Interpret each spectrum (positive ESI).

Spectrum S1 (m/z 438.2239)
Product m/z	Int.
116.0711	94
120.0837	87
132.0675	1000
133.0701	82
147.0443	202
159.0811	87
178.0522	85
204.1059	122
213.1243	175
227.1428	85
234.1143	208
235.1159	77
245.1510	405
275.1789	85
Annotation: Likely formula C21H31N3O7 ([M+H]+, ion C21H32N3O7+). This scan alone may not settle the call. Retention 3.1 min.

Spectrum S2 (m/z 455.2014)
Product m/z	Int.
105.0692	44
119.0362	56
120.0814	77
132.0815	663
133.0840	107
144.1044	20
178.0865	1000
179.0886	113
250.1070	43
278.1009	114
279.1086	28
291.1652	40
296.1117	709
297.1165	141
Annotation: Small ions: 132.0815 C9H10N+, 120.0814 C8H10N+. Retention 3.1 min.

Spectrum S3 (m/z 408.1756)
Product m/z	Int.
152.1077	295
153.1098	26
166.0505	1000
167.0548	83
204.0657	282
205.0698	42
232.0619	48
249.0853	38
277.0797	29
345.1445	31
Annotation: Ion formula probably C19H26N3O7+. Retention 3.1 min.

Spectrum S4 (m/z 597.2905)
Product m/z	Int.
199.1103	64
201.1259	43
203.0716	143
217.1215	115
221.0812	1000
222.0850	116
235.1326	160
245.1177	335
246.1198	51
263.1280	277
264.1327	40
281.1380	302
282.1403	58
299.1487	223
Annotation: Ion formula probably C30H45O12+. Retention 3.2 min.

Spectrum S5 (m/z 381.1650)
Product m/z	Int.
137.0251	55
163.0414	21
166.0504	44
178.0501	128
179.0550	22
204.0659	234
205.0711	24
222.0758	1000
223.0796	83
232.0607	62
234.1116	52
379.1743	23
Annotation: Likely formula C18H24N2O7 ([M+H]+, ion C18H25N2O7+). Retention 3.2 min.

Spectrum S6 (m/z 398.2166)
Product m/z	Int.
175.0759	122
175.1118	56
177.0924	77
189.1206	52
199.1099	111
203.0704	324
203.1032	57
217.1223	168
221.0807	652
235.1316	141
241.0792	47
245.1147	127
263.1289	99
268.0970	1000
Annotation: Likely formula C20H28O7 ([M+NH4]+, ion C20H32NO7+). Retention 3.3 min.

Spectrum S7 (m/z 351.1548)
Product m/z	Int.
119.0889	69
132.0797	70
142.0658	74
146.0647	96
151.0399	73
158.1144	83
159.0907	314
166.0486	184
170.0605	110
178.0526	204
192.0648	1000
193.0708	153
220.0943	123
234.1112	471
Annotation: Likely formula C17H22N2O6 ([M+H]+, ion C17H23N2O6+). This scan alone may not settle the call. Retention 3.3 min.

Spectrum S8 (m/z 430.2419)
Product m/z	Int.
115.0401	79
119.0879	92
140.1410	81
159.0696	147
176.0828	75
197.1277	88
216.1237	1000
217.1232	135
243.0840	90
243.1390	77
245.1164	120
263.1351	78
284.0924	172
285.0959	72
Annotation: Ion formula probably C21H36NO8+. This scan alone may not settle the call. Retention 3.3 min.

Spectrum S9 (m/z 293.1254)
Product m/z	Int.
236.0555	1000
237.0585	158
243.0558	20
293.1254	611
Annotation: [M+Na]+ of C16H18N2O2, probably Quinolactacin A, CCC(C)C1N=C(O)c2c1n(C)c1ccccc1c2=O. Retention 3.4 min.
Possible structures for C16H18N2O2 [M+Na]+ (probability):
  Quinolactacin A, CCC(C)C1N=C(O)c2c1n(C)c1ccccc1c2=O, p=0.74
  Quinolactacin E, CC(C)CC1NC(=O)c2c1n(C)c1ccccc1c2=O, p=0.04
  none of these, p=0.22

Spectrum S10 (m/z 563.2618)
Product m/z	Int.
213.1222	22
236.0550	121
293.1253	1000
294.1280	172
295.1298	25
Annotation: Ion formula probably C32H36N4NaO4+. Retention 3.4 min.

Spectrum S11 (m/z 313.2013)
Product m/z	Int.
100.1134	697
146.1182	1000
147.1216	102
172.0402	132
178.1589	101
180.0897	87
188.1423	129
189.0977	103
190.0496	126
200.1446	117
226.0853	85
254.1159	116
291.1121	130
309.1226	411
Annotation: Small ions: 146.1182 C7H16NO2+. Retention 3.4 min.

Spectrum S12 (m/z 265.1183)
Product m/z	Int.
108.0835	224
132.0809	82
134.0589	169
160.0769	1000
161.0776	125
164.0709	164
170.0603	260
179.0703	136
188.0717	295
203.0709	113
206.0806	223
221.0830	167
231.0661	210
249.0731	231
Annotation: Ion formula probably C13H17N2O4+. Retention 3.5 min.

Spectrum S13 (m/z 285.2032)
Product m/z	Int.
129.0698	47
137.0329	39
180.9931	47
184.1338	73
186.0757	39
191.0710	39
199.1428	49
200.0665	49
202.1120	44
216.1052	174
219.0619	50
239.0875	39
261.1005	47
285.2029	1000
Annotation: No confident match or formula. Retention 3.5 min.

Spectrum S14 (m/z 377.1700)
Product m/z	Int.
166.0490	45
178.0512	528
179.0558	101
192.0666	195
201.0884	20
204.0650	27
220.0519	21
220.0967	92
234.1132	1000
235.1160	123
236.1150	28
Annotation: Likely formula C19H24N2O6 ([M+H]+, ion C19H25N2O6+). Retention 3.6 min.
Possible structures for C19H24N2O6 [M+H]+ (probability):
  CC(C)CC(C(=O)N1CCCC1C(=O)O)N1Cc2c(O)cc(O)cc2C1=O (in silico), p=0.18
  none of these, p=0.82

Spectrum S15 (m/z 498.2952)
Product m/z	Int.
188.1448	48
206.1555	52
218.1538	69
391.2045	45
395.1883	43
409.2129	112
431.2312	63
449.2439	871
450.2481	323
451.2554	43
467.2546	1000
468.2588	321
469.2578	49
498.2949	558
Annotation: Precursor loses CH5N to 467.2546. Ion formula probably C28H40N3O5+. Retention 3.6 min.

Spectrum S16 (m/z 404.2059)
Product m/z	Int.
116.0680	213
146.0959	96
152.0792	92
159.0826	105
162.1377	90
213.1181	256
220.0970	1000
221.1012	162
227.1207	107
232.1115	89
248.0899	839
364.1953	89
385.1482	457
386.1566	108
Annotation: Ion formula probably C22H30NO6+. This scan alone may not settle the call. Retention 3.6 min.

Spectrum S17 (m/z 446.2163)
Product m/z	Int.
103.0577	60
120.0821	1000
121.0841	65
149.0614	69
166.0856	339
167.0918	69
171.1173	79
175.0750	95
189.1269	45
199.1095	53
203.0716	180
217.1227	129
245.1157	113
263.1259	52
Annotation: Ion formula probably C24H32NO7+. This scan alone may not settle the call. Retention 3.6 min.

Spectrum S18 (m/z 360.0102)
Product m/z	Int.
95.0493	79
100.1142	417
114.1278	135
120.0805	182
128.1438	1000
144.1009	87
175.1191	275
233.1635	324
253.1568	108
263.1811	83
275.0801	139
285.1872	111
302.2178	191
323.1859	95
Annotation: Small ions: 128.1438 C8H18N+, 120.0805 C8H10N+, 114.1278 C7H16N+. Retention 3.6 min.

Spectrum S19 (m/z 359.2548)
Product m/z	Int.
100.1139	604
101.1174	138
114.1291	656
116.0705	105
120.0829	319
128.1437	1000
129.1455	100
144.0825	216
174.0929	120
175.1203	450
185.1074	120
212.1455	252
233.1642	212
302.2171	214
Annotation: Small ions: 128.1437 C8H18N+, 116.0705 C5H10NO2+. Retention 3.7 min.

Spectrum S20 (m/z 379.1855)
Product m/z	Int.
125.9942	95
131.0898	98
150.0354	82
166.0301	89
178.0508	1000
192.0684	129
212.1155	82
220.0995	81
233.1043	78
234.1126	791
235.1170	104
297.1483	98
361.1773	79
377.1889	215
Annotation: Ion formula probably C19H27N2O6+. Retention 3.7 min.

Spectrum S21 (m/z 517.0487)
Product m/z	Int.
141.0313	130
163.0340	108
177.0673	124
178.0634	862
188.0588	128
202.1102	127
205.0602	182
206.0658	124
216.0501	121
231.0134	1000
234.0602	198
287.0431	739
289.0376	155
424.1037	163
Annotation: Likely formula C20H21ClN2O8S2 ([M+H]+, ion C20H22ClN2O8S2+). Class: Phenols. Retention 3.7 min.
Possible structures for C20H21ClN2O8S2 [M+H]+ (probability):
  COc1ccc(C2SSC34CC5(O)C(Cl)C=CC(O)C5ON3C(=O)C2NC4=O)c(O)c1OC, p=0.41
  COc1cc(C2SSC34CC5(O)C(Cl)C=CC(O)C5ON3C(=O)C2NC4=O)cc(O)c1OC, p=0.07
  COc1cc(OC)c(O)c(C2SSC34CC5(O)C(Cl)C=CC(O)C5ON3C(=O)C2NC4=O)c1, p=0.06
  none of these, p=0.46

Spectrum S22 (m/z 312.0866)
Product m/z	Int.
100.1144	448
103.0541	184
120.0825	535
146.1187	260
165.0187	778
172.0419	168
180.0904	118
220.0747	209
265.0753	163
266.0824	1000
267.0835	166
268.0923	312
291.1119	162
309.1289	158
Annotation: Precursor loses CH2O2 to 266.0824. Likely formula C17H13NO5 ([M+H]+, ion C17H14NO5+). Retention 3.8 min.

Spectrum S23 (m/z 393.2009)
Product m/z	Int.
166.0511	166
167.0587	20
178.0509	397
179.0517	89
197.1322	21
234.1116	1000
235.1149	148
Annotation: Ion formula probably C20H29N2O6+. Retention 3.8 min.

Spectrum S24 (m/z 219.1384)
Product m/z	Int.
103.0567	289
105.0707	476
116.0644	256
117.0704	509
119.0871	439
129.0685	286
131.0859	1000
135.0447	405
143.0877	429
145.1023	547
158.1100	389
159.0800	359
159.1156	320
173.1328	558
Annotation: Precursor loses CH2O2 to 173.1328. Likely formula C14H18O2 ([M+H]+, ion C14H19O2+). Retention 3.9 min.

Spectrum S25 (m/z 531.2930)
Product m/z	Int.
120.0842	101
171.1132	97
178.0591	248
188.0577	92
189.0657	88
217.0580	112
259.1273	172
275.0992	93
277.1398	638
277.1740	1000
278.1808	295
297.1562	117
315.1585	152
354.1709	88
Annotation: Ion formula C28H44NaO8+; adduct and structure open. This scan alone may not settle the call. Much of the strong signal is not assigned to this ion. Retention 3.9 min.

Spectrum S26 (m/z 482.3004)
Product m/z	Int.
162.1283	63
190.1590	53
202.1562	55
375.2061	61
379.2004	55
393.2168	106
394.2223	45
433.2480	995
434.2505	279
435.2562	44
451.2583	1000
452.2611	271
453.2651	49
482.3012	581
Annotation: Precursor loses CH5N to 451.2583. Ion formula probably C28H40N3O4+. Retention 4.0 min.
Possible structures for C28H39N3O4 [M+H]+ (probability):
  Citrinadin B, CNC12CN3C(C)CCCC3CC1(O)C(C)(C)C1(C2)C(=O)Nc2c(C(=O)C3OC3(C)C)cccc21, p=0.34
  none of these, p=0.66

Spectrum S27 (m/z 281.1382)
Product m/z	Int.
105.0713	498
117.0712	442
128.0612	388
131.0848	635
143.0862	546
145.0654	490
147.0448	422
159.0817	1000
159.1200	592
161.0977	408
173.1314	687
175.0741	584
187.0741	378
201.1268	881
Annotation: Ion formula C15H21O5+; adduct and structure open. This scan alone may not settle the call. Retention 4.0 min.

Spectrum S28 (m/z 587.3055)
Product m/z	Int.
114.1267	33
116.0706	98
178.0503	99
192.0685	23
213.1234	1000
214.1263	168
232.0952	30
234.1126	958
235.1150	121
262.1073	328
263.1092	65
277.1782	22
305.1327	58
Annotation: Ion formula probably C30H43N4O8+. Another ion of the same compound would help confirm this. Retention 4.0 min.

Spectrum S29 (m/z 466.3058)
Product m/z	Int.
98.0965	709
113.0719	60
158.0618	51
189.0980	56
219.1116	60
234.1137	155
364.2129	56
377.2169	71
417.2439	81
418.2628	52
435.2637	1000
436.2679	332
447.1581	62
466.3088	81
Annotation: Precursor loses CH5N to 435.2637. Likely formula C28H39N3O3 ([M+H]+, ion C28H40N3O3+). Retention 4.0 min.
Possible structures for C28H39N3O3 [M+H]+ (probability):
  Deoxycitrinadin B, CNC12CN3C(C)CCCC3CC1C(C)(C)C1(C2)C(=O)Nc2c(C(=O)C3OC3(C)C)cccc21, p=0.51
  CNC12CN3C(C)CC(O)CC3CC1(O)C(C)(C)C1(C2)C(=O)Nc2c(C#CC(C)C)cccc21, p=0.04
  none of these, p=0.45

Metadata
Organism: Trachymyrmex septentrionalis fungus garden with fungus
Acquired on: maXis
Method: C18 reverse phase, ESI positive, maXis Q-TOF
Strain: JKS1884
Extract: dichloromethane-methanol 2:1
Material: fungus garden
Data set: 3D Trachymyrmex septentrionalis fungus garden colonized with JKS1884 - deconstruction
